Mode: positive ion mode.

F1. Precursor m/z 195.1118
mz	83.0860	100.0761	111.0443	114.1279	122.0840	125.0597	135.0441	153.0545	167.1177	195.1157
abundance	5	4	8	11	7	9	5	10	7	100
ion	C6H11+	C5H10NO+ (C5H5NO lost)	C6H7O2+ (C4H8N2 lost)	-	-	C7H9O2+ (C3H6N2 lost)	C8H7O2+ (C2H8N2 lost)	-	C9H15N2O+ (CO lost)	-
Annotation?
Ion formula probably C10H15N2O2+. This spectrum alone may not be enough to confirm it. RT = 2.3 min.
Chance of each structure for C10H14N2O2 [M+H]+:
  4-(5,6-dimethylpyrazin-2-yl)butanoic acid, Cc1ncc(CCCC(=O)O)nc1C, p=6%
  Cc1cnc(C)c(CCCC(=O)O)n1 (in silico), p=5%
  not listed, p=89%

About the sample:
Organism or sample type: Homo sapiens
Acquired on: Q Exactive
Preparation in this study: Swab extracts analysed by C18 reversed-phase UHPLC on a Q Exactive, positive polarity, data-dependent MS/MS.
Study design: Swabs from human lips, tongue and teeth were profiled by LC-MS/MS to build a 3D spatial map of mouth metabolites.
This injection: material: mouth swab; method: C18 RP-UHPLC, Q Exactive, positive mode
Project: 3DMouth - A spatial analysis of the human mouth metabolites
